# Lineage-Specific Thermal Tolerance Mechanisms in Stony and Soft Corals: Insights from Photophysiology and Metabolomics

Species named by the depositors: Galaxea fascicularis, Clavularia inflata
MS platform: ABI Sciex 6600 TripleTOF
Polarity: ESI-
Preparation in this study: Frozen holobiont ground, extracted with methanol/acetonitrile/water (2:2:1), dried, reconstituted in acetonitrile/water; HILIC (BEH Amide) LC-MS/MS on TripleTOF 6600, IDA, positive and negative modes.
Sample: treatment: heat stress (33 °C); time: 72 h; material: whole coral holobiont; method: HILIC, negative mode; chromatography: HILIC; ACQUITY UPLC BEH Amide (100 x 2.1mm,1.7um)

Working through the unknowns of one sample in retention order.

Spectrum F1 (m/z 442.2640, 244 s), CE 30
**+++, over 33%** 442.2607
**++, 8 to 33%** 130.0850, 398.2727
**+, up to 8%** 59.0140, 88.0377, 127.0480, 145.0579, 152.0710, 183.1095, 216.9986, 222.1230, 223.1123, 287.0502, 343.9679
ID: Precursor loses CO2 to 398.2727. Small ions: 59.0140 C2H3O2-.

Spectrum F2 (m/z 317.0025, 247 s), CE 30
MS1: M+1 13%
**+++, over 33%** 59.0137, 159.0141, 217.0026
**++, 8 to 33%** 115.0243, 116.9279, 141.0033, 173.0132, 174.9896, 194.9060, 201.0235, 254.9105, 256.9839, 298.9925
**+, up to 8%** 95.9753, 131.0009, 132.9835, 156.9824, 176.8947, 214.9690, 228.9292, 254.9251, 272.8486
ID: Precursor loses C2H4O2 to 256.9839. Small ions: 59.0137 C2H3O2-.

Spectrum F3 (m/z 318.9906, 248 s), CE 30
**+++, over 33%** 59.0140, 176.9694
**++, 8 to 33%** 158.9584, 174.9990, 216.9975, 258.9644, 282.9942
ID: Likely inorganic or metal-containing ion.

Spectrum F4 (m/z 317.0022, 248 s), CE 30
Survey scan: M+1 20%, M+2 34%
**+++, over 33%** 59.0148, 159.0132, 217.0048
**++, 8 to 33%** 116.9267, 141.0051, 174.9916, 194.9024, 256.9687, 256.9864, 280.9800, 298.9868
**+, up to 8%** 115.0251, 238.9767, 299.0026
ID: Precursor loses 2 H2O to 280.9800. Small ions: 59.0148 C2H3O2-.

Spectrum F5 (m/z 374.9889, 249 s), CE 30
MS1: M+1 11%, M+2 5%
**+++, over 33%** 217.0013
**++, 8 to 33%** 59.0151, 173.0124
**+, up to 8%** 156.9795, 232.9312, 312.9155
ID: Small ions: 59.0151 C2H3O2-. Candidate ion formulas, none certain: C9H11O14S-, score 0.10.

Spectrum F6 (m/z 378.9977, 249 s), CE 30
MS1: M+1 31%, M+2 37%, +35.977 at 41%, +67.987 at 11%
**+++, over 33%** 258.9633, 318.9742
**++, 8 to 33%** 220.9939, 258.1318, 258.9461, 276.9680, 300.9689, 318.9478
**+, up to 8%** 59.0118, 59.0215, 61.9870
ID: Likely inorganic or metal-containing ion.

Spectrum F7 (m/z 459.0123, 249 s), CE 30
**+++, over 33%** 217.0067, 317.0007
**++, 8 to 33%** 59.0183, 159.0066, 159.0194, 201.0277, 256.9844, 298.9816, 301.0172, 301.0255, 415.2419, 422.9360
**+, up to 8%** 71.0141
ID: Likely inorganic or metal-containing ion. A better scan would help confirm this.

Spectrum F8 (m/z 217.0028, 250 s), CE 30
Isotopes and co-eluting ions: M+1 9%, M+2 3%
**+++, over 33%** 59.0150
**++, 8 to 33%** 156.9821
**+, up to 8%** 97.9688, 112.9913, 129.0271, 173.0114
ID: Precursor loses C2H4O2 to 156.9821. Small ions: 59.0150 C2H3O2-. Candidate ion formulas, none certain: C5H5N4O4S-, score 0.88. If right, neutral C5H6N4O4S, [M-H]-.

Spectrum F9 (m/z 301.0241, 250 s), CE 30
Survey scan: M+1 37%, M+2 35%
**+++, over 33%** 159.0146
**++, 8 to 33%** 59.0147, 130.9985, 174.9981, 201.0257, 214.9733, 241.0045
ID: Precursor loses C2H4O2 to 241.0045. Small ions: 59.0147 C2H3O2-.

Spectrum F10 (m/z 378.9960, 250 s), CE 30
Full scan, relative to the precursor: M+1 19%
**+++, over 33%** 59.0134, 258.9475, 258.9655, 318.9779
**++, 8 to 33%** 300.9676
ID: Likely inorganic or metal-containing ion. A better scan would help confirm this.

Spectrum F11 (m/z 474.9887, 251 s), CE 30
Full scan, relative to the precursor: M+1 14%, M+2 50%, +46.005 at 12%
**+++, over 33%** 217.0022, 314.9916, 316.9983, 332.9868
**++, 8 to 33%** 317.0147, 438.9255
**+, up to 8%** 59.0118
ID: Likely inorganic or metal-containing ion. A better scan would help confirm this.

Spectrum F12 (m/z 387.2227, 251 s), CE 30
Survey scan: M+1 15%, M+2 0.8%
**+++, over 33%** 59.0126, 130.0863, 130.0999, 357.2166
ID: Tentative composition C17H31N4O6-.
Peak assignments: m/z 130.0863 C6H12NO2-; m/z 357.2166 C16H29N4O5- loss of CH2O
Structure candidates for C17H32N4O6 [M-H]-, most likely first: CCC(C)C(NC(=O)C(NC(=O)C(CO)NC(=O)CN)C(C)CC)C(=O)O (in silico): 10%; not listed: 90%

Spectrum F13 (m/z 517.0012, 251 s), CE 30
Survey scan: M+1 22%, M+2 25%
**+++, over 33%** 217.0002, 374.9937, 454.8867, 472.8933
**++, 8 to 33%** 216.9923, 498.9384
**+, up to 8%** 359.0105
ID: Likely metal adduct ion.

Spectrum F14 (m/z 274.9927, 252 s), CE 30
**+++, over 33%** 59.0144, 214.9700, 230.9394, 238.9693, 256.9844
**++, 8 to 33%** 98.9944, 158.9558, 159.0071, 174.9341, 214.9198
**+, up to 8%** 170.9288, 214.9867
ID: Likely inorganic or metal-containing ion. A better scan would help confirm this.

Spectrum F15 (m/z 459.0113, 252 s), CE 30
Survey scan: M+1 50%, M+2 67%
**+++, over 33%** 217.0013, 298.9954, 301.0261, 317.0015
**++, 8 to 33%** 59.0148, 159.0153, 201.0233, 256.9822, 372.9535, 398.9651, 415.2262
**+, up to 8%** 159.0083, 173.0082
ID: Likely inorganic or metal-containing ion. A better scan would help confirm this.

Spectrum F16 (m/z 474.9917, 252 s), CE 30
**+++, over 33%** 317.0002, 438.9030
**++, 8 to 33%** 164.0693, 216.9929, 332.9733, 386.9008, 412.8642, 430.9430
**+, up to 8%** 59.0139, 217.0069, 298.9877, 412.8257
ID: Likely inorganic or metal-containing ion. A better scan would help confirm this.

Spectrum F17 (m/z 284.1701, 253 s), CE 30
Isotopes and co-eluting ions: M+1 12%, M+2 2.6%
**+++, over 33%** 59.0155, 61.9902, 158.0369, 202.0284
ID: Tentative composition C14H23N2O4-. What was isolated is the M+1 isotope of that ion.

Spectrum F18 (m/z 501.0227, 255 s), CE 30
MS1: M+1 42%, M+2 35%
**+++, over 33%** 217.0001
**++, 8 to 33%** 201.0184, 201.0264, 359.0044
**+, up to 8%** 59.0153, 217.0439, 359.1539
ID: Candidate ion formulas, none certain: C22H14O12P-, score 0.31.

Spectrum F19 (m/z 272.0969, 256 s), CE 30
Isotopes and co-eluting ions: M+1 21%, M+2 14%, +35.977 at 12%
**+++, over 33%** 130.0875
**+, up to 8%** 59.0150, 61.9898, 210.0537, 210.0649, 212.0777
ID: Candidate ion formulas, none certain: C8H18NO9-, score 0.52. Assuming C8H18NO9-: fragment formulas: 212.0777 C6H14NO7-, 130.0875 C6H12NO2-.

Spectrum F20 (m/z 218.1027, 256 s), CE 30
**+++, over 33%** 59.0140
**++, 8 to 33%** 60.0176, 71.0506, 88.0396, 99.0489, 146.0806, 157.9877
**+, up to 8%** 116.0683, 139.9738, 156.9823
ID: [M-H]- of C9H17NO5, probably pantothenic acid, CC(C)(CO)C(O)C(=O)NCCC(=O)O. Class: Organooxygen compounds. The spectrum may be mixed.
Peak assignments: m/z 59.0140 C2H3O2- acetate or sugar cross-ring ion; m/z 71.0506 C4H7O- (piece *C(C)(C)CO); m/z 88.0396 C3H6NO2-; m/z 146.0806 C6H12NO3- (piece *NC(=O)C(O)C(C)(C)CO)
Structure candidates for C9H17NO5 [M-H]-, most likely first: pantothenic acid, CC(C)(CO)C(O)C(=O)NCCC(=O)O: 78%; CC(C)(CO)C(O)C(=O)OCCC(N)=O: 4%; not listed: 18%

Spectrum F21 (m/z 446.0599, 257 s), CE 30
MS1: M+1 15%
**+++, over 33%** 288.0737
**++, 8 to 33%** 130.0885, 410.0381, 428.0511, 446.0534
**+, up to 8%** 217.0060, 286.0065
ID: Precursor loses H2O to 428.0511, 2 H2O to 410.0381. Small ions: 130.0885 C6H12NO2-. Candidate ion formulas, none certain: C15H17N3O11P-, score 0.21; C13H20NO14S-, score 0.09.

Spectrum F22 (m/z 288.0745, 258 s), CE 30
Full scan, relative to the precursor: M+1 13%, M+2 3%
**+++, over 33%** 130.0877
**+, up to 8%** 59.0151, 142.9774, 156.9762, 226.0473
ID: Candidate ion formulas, none certain: C8H20NO6P2-, score 0.49.
